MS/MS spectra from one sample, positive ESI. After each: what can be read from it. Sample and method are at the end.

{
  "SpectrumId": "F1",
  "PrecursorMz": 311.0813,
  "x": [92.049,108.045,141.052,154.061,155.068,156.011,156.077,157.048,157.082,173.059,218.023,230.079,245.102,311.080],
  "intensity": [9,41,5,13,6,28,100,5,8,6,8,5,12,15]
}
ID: [M+H]+ of C12H14N4O4S, probably Sulfadimethoxine, COc1cc(NS(=O)(=O)c2ccc(N)cc2)nc(OC)n1. Retention 235 s.
Ranked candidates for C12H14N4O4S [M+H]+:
- Sulfadimethoxine, COc1cc(NS(=O)(=O)c2ccc(N)cc2)nc(OC)n1: 0.79
- sulphamoprine, COc1cc(OC)nc(NS(=O)(=O)c2ccc(N)cc2)n1: 0.09
- Sulfadoxine, COc1ncnc(NS(=O)(=O)c2ccc(N)cc2)c1OC: 0.05
- not listed: 0.07
Peaks:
- 92.049 = C6H6N+ (*c1ccc(N)cc1)
- 108.045 = C6H6NO+
- 154.061 = C6H8N3O2+ (*Nc1cc(OC)nc(OC)n1)
- 156.011 = C6H6NO2S+ (*S(=O)(=O)c1ccc(N)cc1)
- 156.077 = C6H10N3O2+ (*Nc1cc(OC)nc(OC)n1)
- 218.023 = C6H8N3O4S+ (*S(=O)(=O)Nc1cc(OC)nc(OC)n1)
- 311.080 = C12H15N4O4S+ precursor

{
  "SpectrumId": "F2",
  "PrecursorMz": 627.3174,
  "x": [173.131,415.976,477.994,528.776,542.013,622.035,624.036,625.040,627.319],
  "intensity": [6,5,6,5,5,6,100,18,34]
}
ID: Ion formula probably C31H43N6O8+. This scan alone may not settle the call. Some main peaks are unassigned, so the spectrum may be mixed. Retention 207 s.

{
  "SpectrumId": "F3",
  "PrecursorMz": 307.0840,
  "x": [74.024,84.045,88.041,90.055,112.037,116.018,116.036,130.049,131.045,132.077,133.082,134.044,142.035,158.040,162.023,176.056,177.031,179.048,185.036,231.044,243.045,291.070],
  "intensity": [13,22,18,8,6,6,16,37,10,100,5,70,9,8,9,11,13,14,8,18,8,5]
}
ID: Low-mass fragments fit 90.055 C3H8NO2+, 84.045 C4H6NO+, 74.024 C2H4NO2+. Possible markers: 84.045 (glutamate or glutamine fragment). No confident formula. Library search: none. Retention 18 s.

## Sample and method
Sample origin: Mus musculus
Mass spectrometer: impact
Method: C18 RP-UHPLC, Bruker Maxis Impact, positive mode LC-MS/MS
